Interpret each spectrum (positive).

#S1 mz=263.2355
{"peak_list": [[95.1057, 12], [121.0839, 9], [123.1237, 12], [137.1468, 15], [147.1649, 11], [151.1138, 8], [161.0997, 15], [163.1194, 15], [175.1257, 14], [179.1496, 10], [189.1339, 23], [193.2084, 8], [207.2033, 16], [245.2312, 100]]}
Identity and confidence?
Tentative composition C18H31O+. Another ion of the same compound would help confirm this. Much of the strong signal is not assigned to this ion. Eluted at 36.8 min.

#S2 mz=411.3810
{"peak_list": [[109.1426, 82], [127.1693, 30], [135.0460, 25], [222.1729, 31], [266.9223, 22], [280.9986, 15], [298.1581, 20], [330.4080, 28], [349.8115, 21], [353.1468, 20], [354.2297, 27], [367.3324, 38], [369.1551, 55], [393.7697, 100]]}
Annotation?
Tentative composition C26H51O3+. This scan alone may not settle the call. Much of the strong signal is not assigned to this ion. Eluted at 37.0 min.

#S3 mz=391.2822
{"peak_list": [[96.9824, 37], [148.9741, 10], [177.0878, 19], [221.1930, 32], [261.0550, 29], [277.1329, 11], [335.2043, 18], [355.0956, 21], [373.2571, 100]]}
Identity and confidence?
Tentative composition C24H39O4+. Eluted at 37.0 min.

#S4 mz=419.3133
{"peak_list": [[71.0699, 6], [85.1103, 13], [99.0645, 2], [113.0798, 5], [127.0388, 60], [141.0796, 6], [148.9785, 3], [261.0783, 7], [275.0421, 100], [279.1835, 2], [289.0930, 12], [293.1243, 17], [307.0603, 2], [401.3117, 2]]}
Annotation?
Tentative composition C26H43O4+. Another ion of the same compound would help confirm this. Much of the strong signal is not assigned to this ion. Eluted at 37.1 min.

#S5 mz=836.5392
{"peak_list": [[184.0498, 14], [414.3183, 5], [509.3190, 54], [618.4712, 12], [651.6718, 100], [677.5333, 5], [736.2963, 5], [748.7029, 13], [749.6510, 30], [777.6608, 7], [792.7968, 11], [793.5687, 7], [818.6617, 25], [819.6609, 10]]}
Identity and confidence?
Tentative composition C46H79NO10P+. Much of the strong signal is not assigned to this ion. Eluted at 37.3 min.

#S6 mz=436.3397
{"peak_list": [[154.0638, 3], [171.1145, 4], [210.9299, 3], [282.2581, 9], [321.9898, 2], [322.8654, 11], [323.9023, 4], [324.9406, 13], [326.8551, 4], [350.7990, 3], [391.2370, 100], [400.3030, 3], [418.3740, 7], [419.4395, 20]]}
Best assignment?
Tentative composition C26H46NO4+. This scan alone may not settle the call. Much of the strong signal is not assigned to this ion. Eluted at 37.4 min.

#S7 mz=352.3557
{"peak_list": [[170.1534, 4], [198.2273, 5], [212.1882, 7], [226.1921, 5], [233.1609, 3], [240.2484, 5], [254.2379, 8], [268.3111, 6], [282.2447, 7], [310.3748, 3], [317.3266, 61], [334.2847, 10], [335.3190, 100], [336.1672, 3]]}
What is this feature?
Tentative composition C23H46NO+. Eluted at 37.6 min.

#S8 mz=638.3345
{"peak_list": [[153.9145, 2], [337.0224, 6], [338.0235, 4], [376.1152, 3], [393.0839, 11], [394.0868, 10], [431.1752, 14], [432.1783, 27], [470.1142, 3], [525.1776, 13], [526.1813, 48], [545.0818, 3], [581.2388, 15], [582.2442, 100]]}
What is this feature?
Tentative composition C33H54NO7P2+. Another ion of the same compound would help confirm this. Much of the strong signal is not assigned to this ion. Eluted at 37.6 min.

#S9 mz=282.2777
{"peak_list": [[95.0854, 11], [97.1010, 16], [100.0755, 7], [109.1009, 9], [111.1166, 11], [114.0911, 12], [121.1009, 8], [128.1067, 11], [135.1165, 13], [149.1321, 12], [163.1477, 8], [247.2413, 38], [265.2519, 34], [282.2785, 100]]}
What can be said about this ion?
Tentatively the lipid FA 18:1 amide (C18H35NO, [M+H]+). (p = 0.50). Eluted at 37.8 min.
Annotated peaks: 95.0854 C7H11+ | 97.1010 C7H13+ | 100.0755 C5H10NO+ | 109.1009 C8H13+ | 111.1166 C8H15+ | 114.0911 C6H12NO+ | 121.1009 C9H13+ | 128.1067 C7H14NO+ | 135.1165 C10H15+ | 149.1321 C11H17+ | 247.2413 C18H31+ | 265.2519 C18H33O+ | 282.2785 C18H36NO+ precursor

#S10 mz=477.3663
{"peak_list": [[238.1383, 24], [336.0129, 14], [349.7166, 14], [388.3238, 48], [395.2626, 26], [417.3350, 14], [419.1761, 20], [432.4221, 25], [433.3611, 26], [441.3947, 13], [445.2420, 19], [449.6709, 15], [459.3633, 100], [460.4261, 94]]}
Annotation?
Tentative composition C28H49N2O4+. This scan alone may not settle the call. Eluted at 37.9 min.

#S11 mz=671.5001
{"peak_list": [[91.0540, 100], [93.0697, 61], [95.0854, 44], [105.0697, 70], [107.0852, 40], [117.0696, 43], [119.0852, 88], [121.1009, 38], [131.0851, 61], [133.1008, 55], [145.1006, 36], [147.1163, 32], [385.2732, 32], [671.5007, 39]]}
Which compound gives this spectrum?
Tentative composition C45H67O4+. Eluted at 37.9 min.
Annotated peaks: 91.0540 C7H7+ | 93.0697 C7H9+ | 95.0854 C7H11+ | 105.0697 C8H9+ | 107.0852 C8H11+ | 117.0696 C9H9+ | 119.0852 C9H11+ | 121.1009 C9H13+ | 131.0851 C10H11+ | 133.1008 C10H13+ | 145.1006 C11H13+ | 147.1163 C11H15+ | 385.2732 C25H37O3+ | 671.5007 C45H67O4+ precursor

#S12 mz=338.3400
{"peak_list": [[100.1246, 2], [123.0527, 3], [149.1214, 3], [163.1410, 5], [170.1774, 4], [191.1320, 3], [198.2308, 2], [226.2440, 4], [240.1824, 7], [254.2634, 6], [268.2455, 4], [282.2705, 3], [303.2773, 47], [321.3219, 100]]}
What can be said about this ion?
The ion is C22H44NO+. This scan alone may not settle the call. Much of the strong signal is not assigned to this ion. Eluted at 38.0 min.

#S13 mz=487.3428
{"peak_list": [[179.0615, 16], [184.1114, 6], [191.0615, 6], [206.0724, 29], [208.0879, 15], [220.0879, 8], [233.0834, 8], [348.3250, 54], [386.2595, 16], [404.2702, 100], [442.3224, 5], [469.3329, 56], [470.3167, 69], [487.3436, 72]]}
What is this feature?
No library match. Ranked ion formulas (unconfirmed): C30H48ClN2O+, score 0.53. If right, neutral C30H47ClN2O, [M+H]+. If C30H48ClN2O+: main product ions: 470.3167 C30H45ClNO+, 469.3329 C30H46ClN2+, 442.3224 C29H45ClN+, 404.2702 C25H39ClNO+, 386.2595 C25H37ClN+, 348.3250 C23H42NO+, 233.0834 C13H14ClN2+, 220.0879 C13H15ClN+, 208.0879 C12H15ClN+, 206.0724 C12H13ClN+, 191.0615 C12H12Cl+, 184.1114 C13H14N+, 179.0615 C11H12Cl+. Losses from the precursor: NH3 to 470.3167, H2O to 469.3329. Eluted at 38.0 min.

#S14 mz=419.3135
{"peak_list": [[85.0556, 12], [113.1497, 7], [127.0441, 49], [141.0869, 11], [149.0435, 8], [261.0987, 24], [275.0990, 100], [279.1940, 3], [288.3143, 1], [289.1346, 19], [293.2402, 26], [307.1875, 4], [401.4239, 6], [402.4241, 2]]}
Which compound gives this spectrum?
Tentative composition C26H43O4+. This scan alone may not settle the call. Much of the strong signal is not assigned to this ion. Eluted at 38.1 min.

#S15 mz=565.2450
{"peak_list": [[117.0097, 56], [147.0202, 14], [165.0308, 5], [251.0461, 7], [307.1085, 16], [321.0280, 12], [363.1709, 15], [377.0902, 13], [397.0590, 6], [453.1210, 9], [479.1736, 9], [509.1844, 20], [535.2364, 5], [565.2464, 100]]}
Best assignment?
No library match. Ranked ion formulas (unconfirmed): C29H43O7P2+, score 0.17. Losses from the precursor: C4H8 to 509.1844. Eluted at 38.2 min.

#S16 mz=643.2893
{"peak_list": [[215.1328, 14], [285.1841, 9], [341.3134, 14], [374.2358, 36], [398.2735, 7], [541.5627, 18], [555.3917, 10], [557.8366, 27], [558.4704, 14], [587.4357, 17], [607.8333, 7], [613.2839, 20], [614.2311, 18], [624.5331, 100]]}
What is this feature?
Tentative composition C33H50NaO7P2+. Another ion of the same compound would help confirm this. Eluted at 38.2 min.

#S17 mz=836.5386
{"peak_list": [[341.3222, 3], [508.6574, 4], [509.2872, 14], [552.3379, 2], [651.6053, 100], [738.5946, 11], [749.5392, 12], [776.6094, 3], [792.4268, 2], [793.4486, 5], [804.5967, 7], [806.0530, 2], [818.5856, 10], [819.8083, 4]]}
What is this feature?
The ion is C46H79NO10P+. Likely class: Glycerophospholipids. This scan alone may not settle the call. (p = 0.97). Eluted at 38.3 min.
Annotated peaks: 509.2872 C24H46O9P+ | 651.6053 C45H79O2+

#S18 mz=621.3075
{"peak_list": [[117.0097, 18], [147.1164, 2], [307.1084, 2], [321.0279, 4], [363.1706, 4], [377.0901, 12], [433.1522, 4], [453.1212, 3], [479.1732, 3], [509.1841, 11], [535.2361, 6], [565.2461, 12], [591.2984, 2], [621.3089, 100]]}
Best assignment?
Likely formula C33H50O7P2 ([M+H]+, ion C33H51O7P2+). This scan alone may not settle the call. (p = 0.89). Eluted at 38.4 min.
Annotated peaks: 147.1164 C11H15+ | 307.1084 C16H20O4P+ | 321.0279 C11H15O7P2+ | 363.1706 C20H28O4P+ | 377.0901 C15H23O7P2+ | 433.1522 C19H31O7P2+ | 453.1212 C21H27O7P2+ | 479.1732 C24H33O6P2+ | 509.1841 C25H35O7P2+ | 535.2361 C28H41O6P2+ | 565.2461 C29H43O7P2+ | 591.2984 C32H49O6P2+ | 621.3089 C33H51O7P2+ precursor
Possible structures for C33H50O7P2 [M+H]+ (probability): CC(C)(C)c1ccc(OP2OCC3(CO2)COP(=O)(Oc2ccc(C(C)(C)C)cc2C(C)(C)C)OC3)c(C(C)(C)C)c1, p=29% | CC(C)(C)c1ccc(OP2(=O)OCC3(CO2)COP(=O)(c2ccc(C(C)(C)C)cc2C(C)(C)C)OC3)c(C(C)(C)C)c1 (in silico), p=3% | not listed, p=68%

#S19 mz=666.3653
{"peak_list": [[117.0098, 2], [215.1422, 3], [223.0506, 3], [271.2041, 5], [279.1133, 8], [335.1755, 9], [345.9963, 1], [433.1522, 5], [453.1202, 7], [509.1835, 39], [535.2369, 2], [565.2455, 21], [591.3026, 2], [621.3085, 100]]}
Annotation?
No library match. Ranked ion formulas (unconfirmed): C35H58NO7P2+, score 0.26. Losses from the precursor: C2H7N to 621.3085. Eluted at 38.4 min.

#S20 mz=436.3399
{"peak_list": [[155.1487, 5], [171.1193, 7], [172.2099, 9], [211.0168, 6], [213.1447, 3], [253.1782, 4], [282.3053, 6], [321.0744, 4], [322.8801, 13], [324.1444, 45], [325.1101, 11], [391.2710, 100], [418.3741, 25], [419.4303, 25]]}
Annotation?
Tentative composition C26H46NO4+. Eluted at 38.4 min.

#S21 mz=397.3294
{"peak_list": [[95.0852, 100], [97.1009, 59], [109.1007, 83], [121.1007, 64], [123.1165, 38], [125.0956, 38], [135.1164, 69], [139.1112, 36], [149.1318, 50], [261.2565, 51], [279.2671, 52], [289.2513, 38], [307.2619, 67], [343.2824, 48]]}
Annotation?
Tentative composition C24H45O4+. (p = 0.78). Eluted at 38.5 min.
Annotated peaks: 95.0852 C7H11+ | 97.1009 C7H13+ | 109.1007 C8H13+ | 121.1007 C9H13+ | 123.1165 C9H15+ | 125.0956 C8H13O+ | 135.1164 C10H15+ | 139.1112 C9H15O+ | 149.1318 C11H17+ | 261.2565 C19H33+ | 279.2671 C19H35O+ | 307.2619 C20H35O2+ | 343.2824 C20H39O4+

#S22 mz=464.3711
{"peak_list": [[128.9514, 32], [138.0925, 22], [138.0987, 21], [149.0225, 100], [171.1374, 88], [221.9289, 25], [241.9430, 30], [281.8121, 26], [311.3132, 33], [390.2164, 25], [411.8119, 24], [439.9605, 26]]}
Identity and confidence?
The ion is C28H50NO4+. Eluted at 38.6 min.

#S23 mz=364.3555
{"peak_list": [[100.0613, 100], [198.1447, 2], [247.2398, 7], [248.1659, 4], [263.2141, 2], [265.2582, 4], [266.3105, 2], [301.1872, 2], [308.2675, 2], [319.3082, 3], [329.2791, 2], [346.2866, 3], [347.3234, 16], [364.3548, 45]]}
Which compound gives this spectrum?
Tentative composition C24H46NO+. This scan alone may not settle the call. Much of the strong signal is not assigned to this ion. Eluted at 38.7 min.

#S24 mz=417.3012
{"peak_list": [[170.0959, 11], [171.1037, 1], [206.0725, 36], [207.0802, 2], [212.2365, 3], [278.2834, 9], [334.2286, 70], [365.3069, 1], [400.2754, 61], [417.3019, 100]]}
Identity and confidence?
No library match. Ranked ion formulas (unconfirmed): C26H42ClN2+, score 0.45. Losses from the precursor: NH3 to 400.2754. By mass alone: 170.0959 C12H12N+. Eluted at 38.8 min.

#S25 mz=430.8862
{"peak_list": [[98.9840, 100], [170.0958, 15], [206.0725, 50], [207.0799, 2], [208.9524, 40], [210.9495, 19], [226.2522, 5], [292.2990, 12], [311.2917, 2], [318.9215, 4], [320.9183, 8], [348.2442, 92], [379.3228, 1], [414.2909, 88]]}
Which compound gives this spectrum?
Reads as inorganic or metal-containing ion. This scan alone may not settle the call. (p = 0.78). Eluted at 38.8 min.

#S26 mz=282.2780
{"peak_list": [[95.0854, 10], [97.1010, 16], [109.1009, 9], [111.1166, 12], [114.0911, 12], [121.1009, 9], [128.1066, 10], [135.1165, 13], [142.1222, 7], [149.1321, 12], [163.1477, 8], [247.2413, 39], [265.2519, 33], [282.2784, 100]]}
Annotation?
Tentatively the lipid FA 18:1 amide (C18H35NO, [M+H]+). (p = 0.53). Eluted at 38.9 min.
Annotated peaks: 95.0854 C7H11+ | 97.1010 C7H13+ | 109.1009 C8H13+ | 111.1166 C8H15+ | 114.0911 C6H12NO+ | 121.1009 C9H13+ | 128.1066 C7H14NO+ | 135.1165 C10H15+ | 142.1222 C8H16NO+ | 149.1321 C11H17+ | 247.2413 C18H31+ | 265.2519 C18H33O+ | 282.2784 C18H36NO+ precursor

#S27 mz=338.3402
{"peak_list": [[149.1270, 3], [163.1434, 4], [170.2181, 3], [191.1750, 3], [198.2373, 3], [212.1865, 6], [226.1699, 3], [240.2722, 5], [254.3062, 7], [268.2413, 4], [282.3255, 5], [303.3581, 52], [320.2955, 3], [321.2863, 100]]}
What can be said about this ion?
The ion is C22H44NO+. This scan alone may not settle the call. Much of the strong signal is not assigned to this ion. Eluted at 39.0 min.

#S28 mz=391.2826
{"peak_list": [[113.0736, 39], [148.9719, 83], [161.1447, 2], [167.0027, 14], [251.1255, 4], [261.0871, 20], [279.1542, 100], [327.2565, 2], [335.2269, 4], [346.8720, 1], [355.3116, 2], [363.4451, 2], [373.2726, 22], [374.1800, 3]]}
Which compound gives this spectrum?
Likely formula C24H38O4 ([M+H]+, ion C24H39O4+). Much of the strong signal is not assigned to this ion. Eluted at 39.1 min.

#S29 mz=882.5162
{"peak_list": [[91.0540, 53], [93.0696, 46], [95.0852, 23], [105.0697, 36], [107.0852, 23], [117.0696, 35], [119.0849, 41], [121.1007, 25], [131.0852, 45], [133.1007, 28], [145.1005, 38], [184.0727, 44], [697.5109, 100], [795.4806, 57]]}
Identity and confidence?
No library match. No formula scored well. By mass alone: 145.1005 C11H13+, 133.1007 C10H13+, 131.0852 C10H11+, 121.1007 C9H13+, 119.0849 C9H11+, 117.0696 C9H9+, 107.0852 C8H11+, 105.0697 C8H9+, 95.0852 C7H11+, 93.0696 C7H9+, 91.0540 C7H7+. Possible markers: 91.0540 (benzyl or tropylium). Eluted at 39.1 min.

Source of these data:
Source: Mus musculus
Mass spectrometer: LTQ Orbitrap Velos
Material: brain cortex
Time: 6 days
Strain: C57BL/6J
Method: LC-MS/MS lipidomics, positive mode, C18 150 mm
Treatment: wild-type West Nile virus
Extract: MPLEx chloroform/methanol, lipid phase
Data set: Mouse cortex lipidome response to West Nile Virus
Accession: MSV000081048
